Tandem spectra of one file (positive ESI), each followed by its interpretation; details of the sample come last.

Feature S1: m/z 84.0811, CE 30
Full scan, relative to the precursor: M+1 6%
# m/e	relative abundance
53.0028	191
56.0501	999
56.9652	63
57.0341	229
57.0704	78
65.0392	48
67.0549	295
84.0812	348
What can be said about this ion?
C5H10N+; most likely C5H9N as [M+H]+. No structure assigned. Confidence 0.72. tR 6.4 min.
Assigned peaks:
m/z 84.0812 precursor
m/z 67.0549 C5H7+ loss of NH3
m/z 57.0704 C4H9+ loss of HCN
m/z 56.0501 C3H6N+ loss of C2H4
Possible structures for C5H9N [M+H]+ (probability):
31% Pentanenitrile, CCCCC#N
4% 2-methyl-3-methylideneazetidine, C=C1CNC1C
65% something else

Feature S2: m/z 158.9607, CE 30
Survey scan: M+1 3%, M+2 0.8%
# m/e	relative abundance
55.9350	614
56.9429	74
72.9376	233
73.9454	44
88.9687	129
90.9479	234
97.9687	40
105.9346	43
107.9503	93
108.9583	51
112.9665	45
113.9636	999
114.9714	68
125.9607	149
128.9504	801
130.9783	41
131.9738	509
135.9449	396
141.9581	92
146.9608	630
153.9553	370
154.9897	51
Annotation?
Reads as inorganic or metal-containing ion. Confidence 0.80. tR 6.6 min.

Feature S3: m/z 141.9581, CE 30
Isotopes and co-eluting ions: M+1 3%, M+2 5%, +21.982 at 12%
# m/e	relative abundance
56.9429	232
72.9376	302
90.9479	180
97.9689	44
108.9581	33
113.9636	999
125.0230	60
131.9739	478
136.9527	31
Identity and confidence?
Reads as inorganic or metal-containing ion. Confidence 0.80. tR 6.4 min.

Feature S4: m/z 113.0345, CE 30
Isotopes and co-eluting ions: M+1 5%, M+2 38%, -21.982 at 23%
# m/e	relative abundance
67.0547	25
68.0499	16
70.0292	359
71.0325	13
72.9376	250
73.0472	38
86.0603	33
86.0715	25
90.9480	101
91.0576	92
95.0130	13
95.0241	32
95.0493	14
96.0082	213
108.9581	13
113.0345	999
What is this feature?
Tentatively Uracil, O=c1cc[nH]c(=O)[nH]1 (C4H4N2O2, [M+H]+). Class: Diazines. Confidence 0.54. tR 6.5 min.
Assigned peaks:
m/z 113.0345 precursor
m/z 96.0082 C4H2NO2+ loss of NH3
m/z 95.0241 C4H3N2O+ loss of H2O
m/z 70.0292 C3H4NO+ loss of HNCO
Possible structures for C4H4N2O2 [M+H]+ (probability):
54% Uracil, O=c1cc[nH]c(=O)[nH]1
46% something else

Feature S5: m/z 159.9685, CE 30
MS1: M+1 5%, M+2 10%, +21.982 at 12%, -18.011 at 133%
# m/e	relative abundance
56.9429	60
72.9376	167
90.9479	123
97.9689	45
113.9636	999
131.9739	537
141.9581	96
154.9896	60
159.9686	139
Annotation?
Reads as inorganic or metal-containing ion. Confidence 0.80. tR 6.5 min.

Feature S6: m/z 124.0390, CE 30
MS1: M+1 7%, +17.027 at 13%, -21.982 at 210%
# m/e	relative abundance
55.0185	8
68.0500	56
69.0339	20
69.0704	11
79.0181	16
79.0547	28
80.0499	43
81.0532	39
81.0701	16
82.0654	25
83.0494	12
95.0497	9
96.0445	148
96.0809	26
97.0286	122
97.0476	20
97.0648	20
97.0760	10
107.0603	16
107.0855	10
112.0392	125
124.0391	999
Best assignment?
Tentative composition C6H6NO2+. Confidence 0.61. tR 6.4 min.
Assigned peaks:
m/z 124.0391 precursor
m/z 97.0286 C5H5O2+ loss of HCN
m/z 96.0445 C5H6NO+ loss of CO
m/z 80.0499 C5H6N+ loss of CO2
m/z 79.0181 C5H3O+ loss of CH3NO
m/z 69.0339 C4H5O+ loss of C2HNO
m/z 68.0500 C4H6N+ loss of C2O2
m/z 55.0185 C3H3O+ loss of C3H3NO

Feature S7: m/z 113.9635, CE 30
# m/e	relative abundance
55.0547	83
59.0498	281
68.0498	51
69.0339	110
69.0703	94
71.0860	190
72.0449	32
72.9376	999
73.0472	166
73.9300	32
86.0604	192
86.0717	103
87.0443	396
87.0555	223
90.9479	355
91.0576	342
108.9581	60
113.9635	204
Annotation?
No formula scored well. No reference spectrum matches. The spectrum may be mixed. tR 6.6 min.

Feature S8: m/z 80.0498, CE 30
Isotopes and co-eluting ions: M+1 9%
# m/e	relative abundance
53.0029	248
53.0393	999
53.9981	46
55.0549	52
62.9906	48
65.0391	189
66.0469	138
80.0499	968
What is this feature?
Neutral losses: HCN to 53.0393. Fragments with one fitting formula: 65.0391 C5H5+. No formula scored well. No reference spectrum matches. tR 6.4 min.

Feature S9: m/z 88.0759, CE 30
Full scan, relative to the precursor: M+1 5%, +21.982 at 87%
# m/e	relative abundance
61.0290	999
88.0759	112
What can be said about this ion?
Tentative composition C4H10NO+. Some main peaks are unassigned, so the spectrum may be mixed. tR 6.4 min.

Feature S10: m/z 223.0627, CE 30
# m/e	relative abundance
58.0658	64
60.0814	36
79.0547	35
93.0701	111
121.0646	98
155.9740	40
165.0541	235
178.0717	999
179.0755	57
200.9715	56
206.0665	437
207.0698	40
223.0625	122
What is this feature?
Fragments with one fitting formula: 121.0646 C8H9O+, 93.0701 C7H9+. No formula scored well. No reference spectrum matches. The spectrum may be mixed. tR 6.5 min.

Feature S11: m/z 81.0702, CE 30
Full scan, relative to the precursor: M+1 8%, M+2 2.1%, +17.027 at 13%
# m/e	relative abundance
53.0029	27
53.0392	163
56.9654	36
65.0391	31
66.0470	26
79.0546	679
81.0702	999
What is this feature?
Neutral losses: C2H4 to 53.0392. Fragments with one fitting formula: 79.0546 C6H7+. No formula scored well. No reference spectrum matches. tR 6.3 min.

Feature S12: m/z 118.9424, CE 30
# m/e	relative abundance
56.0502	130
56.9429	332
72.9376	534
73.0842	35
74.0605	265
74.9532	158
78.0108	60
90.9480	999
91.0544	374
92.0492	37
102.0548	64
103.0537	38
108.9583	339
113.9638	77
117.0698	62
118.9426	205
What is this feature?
Reads as inorganic or metal-containing ion. Confidence 0.80. tR 6.5 min.

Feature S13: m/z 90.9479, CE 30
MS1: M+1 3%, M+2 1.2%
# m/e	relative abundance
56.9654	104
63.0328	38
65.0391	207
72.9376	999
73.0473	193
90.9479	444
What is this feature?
Neutral losses: H2O to 72.9376. No formula scored well. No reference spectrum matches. tR 6.5 min.

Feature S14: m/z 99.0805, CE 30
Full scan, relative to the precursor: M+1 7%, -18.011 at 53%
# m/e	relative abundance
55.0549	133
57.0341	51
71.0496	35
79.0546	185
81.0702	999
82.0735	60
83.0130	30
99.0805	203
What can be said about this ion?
C6H11O+; most likely C6H10O as [M+H]+. No structure assigned. Confidence 0.79. tR 6.3 min.
Assigned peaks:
m/z 99.0805 precursor
m/z 81.0702 C6H9+ loss of H2O
m/z 57.0341 C3H5O+ loss of C3H6
m/z 55.0549 C4H7+ loss of C2H4O
Possible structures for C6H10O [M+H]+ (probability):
25% Cyclohexanone, O=C1CCCCC1
8% 3-methylcyclopentanone, CC1CCC(=O)C1
7% 4-hexen-3-one, CC=CC(=O)CC
60% something else

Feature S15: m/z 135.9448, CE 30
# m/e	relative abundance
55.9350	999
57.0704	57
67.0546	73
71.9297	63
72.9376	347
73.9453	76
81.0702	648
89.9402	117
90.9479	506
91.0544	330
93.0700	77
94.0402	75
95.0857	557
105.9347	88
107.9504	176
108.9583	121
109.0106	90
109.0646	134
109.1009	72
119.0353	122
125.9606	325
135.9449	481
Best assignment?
Reads as inorganic or metal-containing ion. Confidence 0.80. The spectrum may be mixed. tR 6.4 min.

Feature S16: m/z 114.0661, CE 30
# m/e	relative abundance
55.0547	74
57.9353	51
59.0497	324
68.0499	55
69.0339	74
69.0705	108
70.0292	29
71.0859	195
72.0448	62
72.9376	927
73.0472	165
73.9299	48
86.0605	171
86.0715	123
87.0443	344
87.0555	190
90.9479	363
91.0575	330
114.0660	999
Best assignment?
Tentative composition C4H8N3O+. The spectrum may be mixed. tR 6.6 min.

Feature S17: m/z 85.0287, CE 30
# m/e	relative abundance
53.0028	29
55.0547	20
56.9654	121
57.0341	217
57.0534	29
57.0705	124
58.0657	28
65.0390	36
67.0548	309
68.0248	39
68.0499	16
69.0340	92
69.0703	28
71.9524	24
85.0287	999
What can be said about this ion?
Neutral losses: CO to 57.0341. Fragments with one fitting formula: 69.0340 C4H5O+. No formula scored well. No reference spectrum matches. The spectrum may be mixed. tR 6.4 min.

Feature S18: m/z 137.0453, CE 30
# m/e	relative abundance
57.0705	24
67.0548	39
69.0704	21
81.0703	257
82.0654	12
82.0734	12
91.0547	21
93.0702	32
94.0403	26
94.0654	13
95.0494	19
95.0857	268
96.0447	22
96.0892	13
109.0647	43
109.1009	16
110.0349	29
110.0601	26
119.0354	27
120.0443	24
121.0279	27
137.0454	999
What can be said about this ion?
Composition C5H5N4O+; not identified further. The spectrum may be mixed. tR 6.4 min.

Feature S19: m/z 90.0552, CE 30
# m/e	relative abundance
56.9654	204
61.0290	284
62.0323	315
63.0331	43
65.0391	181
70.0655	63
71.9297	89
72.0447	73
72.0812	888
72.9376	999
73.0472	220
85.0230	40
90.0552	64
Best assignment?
Fragments with one fitting formula: 72.0447 C3H6NO+, 61.0290 C2H5O2+. No formula scored well. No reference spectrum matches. The spectrum may be mixed. tR 6.5 min.

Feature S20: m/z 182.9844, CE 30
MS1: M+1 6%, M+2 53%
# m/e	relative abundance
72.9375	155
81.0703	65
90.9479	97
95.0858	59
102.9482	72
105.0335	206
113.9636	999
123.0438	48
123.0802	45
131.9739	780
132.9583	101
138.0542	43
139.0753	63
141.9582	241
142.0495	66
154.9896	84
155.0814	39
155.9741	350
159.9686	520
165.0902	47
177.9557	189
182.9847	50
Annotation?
Neutral losses: HCN to 155.9741. No formula scored well. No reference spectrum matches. tR 6.6 min.

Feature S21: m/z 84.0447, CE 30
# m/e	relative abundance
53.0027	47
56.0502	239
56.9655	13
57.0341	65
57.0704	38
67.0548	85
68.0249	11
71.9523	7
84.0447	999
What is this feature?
C4H6NO+; most likely C4H5NO as [M+H]+. No structure assigned. Confidence 0.75. The spectrum may be mixed. tR 6.6 min.
Assigned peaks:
m/z 84.0447 precursor
m/z 57.0341 C3H5O+ loss of HCN
m/z 56.0502 C3H6N+ loss of CO
m/z 53.0027 C3HO+ loss of CH5N

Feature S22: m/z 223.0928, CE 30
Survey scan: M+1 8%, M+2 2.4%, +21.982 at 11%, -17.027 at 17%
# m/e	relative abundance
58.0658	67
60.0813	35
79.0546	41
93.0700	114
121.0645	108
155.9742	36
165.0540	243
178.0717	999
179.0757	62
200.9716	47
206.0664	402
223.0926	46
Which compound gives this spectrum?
Tentative composition C8H11N6O2+. Confidence 0.56. tR 6.5 min.
Assigned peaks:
m/z 223.0926 precursor
m/z 206.0664 C8H8N5O2+ loss of NH3
m/z 178.0717 C7H8N5O+ loss of CH3NO
m/z 165.0540 C7H7N3O2+•
m/z 58.0658 C3H8N+

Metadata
Organism or sample type: Homo sapiens
Material: colorectal cancer cells
Time: 72 h pyruvate deprivation
Method: positive mode, HSS T3 reversed phase
Strain: RKO
Treatment: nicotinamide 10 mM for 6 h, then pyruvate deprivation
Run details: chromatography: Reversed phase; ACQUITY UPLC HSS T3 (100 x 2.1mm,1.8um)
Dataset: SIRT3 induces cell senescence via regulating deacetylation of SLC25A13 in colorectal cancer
